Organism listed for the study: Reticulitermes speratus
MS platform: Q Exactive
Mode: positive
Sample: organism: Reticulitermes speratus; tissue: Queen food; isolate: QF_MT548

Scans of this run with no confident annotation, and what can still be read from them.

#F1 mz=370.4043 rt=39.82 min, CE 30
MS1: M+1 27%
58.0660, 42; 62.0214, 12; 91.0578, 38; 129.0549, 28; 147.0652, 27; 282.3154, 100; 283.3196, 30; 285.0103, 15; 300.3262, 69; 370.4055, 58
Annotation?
Ion formula probably C24H52NO+. Estimated probability 0.87.
Peak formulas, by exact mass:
58.0660 C3H8N+
282.3154 C19H40N+ loss of C5H12O
300.3262 C19H42NO+ loss of C5H10
370.4055 C24H52NO+ (precursor)

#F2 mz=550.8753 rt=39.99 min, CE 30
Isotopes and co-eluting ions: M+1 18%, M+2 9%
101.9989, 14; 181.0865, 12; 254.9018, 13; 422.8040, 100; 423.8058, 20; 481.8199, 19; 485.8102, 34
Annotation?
Likely inorganic or metal-containing ion. Estimated probability 0.65.

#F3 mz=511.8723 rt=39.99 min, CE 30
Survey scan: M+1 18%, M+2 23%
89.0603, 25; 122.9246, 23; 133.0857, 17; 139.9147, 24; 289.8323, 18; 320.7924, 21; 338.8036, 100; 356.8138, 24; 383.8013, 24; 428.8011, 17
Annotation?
Likely inorganic or metal-containing ion. Estimated probability 0.80.

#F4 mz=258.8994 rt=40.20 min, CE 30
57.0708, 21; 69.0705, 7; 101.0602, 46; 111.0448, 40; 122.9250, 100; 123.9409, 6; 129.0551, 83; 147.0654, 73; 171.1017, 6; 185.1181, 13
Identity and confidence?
Formula: undetermined. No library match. The spectrum may be mixed.

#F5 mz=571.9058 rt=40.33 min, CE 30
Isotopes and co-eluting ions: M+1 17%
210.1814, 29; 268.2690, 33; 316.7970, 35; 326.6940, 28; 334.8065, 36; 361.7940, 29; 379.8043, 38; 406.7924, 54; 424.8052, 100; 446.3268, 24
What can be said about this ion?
Likely inorganic or metal-containing ion. Estimated probability 0.65.

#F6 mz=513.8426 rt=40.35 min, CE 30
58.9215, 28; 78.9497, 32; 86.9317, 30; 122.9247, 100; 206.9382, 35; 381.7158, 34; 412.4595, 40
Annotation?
Likely inorganic or metal-containing ion. Estimated probability 0.65.

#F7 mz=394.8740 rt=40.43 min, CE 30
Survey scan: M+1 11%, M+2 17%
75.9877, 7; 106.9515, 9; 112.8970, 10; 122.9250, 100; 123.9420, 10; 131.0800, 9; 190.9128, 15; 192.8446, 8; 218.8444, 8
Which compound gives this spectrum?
Likely inorganic or metal-containing ion. Estimated probability 0.80.

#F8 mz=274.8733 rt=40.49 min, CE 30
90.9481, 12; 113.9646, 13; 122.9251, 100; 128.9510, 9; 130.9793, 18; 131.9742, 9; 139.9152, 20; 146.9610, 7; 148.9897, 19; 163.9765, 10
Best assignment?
Likely inorganic or metal-containing ion. Estimated probability 0.80.

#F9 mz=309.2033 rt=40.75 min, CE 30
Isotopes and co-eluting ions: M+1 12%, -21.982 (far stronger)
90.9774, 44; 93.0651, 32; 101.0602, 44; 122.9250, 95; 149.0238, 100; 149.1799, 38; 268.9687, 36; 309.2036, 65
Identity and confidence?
Ion formula probably C16H30NaO4+. Another ion of the same compound would help confirm this. Some main peaks are unassigned, so the spectrum may be mixed.

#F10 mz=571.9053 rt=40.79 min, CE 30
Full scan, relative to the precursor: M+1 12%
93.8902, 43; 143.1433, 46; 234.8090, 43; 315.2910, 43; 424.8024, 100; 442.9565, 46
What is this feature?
Likely inorganic or metal-containing ion. Estimated probability 0.65.

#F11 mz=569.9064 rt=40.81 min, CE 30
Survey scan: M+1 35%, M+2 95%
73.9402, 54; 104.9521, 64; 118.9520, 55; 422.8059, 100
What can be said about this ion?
Likely inorganic or metal-containing ion. Estimated probability 0.65.

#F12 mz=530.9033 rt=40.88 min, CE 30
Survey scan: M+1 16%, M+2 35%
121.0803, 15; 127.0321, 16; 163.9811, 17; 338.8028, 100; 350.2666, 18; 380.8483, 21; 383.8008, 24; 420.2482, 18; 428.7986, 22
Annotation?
Likely inorganic or metal-containing ion. Estimated probability 0.65.

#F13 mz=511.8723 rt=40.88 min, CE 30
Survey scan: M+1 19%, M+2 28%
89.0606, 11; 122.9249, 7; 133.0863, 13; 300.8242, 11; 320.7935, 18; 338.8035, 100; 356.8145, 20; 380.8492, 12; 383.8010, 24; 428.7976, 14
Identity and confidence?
Likely inorganic or metal-containing ion. Estimated probability 0.80.

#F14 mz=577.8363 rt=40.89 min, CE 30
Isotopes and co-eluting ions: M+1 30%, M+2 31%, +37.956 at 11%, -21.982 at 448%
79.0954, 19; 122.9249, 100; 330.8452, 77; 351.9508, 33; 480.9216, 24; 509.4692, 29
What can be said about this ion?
Likely inorganic or metal-containing ion. Estimated probability 0.65.

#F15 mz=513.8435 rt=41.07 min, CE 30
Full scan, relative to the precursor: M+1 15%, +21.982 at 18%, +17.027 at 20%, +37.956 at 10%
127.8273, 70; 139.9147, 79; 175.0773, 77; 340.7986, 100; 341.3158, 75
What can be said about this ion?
Likely inorganic or metal-containing ion. Estimated probability 0.65.

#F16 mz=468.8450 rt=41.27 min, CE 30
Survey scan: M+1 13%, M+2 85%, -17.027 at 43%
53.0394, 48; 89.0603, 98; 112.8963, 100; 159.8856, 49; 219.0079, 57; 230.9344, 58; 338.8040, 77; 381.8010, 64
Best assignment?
Likely inorganic or metal-containing ion. Estimated probability 0.65.

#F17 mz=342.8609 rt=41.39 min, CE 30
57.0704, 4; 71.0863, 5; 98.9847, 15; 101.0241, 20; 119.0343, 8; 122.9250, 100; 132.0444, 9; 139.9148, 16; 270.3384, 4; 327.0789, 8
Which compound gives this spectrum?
Formula: undetermined. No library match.

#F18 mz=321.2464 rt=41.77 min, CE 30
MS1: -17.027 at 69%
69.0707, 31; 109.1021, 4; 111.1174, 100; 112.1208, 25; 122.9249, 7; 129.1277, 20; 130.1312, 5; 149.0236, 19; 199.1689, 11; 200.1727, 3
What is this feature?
C16H34NO5+; most likely C16H30O5 as [M+NH4]+. No structure assigned. What was isolated is the M+1 isotope of that ion. Estimated probability 0.87.

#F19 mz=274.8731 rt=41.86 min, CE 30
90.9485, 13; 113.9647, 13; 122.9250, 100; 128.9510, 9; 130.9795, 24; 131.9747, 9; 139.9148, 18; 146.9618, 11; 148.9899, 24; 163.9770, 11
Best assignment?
Likely inorganic or metal-containing ion. Estimated probability 0.80.

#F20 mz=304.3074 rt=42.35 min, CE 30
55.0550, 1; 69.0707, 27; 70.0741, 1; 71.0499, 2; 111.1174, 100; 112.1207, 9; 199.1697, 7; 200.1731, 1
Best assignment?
Formula: undetermined. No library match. The spectrum may be mixed.

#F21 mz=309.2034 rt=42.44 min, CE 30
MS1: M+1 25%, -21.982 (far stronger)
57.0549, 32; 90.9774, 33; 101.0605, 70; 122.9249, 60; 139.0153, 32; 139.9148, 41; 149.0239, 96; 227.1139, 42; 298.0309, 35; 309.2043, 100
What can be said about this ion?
Ion formula probably C16H30NaO4+. Another ion of the same compound would help confirm this.

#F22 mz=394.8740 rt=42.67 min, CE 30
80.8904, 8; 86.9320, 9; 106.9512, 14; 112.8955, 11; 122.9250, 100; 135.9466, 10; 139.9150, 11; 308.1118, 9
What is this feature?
Likely inorganic or metal-containing ion. Estimated probability 0.80.

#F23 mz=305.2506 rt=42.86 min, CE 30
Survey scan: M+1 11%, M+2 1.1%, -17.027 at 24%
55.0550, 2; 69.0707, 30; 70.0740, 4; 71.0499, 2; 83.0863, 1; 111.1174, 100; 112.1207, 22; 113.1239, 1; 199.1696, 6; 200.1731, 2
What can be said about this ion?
Ion formula probably C16H34NO4+. What was isolated is the M+1 isotope of that ion. Estimated probability 0.52.

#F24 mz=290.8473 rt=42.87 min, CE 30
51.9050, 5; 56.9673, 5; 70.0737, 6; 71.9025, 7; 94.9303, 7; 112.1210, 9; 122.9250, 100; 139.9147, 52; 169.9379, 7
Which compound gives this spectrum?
Likely inorganic or metal-containing ion. Estimated probability 0.65.

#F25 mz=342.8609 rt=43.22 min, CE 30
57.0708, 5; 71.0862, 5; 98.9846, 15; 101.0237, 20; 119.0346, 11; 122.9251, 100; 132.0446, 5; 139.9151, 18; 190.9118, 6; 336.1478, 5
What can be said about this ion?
Formula: undetermined. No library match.

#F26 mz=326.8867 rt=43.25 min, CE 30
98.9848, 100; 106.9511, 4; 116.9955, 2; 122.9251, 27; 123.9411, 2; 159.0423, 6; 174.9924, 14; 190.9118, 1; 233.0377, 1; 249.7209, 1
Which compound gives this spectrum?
Likely inorganic or metal-containing ion. Estimated probability 0.80. The spectrum may be mixed.

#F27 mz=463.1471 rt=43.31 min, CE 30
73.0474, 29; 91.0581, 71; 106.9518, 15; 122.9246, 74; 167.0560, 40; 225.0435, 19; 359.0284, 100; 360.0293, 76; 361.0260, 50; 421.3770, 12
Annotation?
Likely siloxane background ion. Estimated probability 0.95.

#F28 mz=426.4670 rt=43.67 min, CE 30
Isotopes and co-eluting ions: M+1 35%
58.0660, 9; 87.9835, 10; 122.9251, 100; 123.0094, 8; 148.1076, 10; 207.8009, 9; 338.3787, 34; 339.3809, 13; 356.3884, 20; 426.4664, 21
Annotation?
Ion formula probably C28H60NO+. This spectrum alone may not be enough to confirm it. Some main peaks are unassigned, so the spectrum may be mixed.

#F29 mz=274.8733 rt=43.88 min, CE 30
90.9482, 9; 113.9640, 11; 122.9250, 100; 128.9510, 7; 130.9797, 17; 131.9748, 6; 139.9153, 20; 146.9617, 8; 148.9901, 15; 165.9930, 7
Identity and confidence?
Likely inorganic or metal-containing ion. Estimated probability 0.80.

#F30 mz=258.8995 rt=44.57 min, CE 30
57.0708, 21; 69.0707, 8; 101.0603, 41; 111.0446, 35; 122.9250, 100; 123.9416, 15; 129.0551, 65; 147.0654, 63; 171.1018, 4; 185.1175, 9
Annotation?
Formula: undetermined. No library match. The spectrum may be mixed.

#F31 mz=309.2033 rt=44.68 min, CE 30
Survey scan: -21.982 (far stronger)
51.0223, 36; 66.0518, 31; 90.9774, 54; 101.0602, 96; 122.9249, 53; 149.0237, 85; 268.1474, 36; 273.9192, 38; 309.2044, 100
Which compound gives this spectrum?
Ion formula probably C16H30NaO4+. Another ion of the same compound would help confirm this.

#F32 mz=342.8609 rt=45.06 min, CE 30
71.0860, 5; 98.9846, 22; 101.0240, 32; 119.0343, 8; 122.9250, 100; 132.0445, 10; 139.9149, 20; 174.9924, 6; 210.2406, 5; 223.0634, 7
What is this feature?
Formula: undetermined. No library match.

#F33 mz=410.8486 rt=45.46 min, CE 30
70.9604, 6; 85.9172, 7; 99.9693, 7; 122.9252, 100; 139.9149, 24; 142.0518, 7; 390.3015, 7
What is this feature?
Likely inorganic or metal-containing ion. Estimated probability 0.65.

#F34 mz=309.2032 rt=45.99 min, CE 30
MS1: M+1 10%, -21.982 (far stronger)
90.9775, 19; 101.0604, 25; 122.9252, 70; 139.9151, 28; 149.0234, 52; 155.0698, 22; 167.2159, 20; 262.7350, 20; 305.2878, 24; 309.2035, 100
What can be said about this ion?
Ion formula probably C16H30NaO4+. Another ion of the same compound would help confirm this.
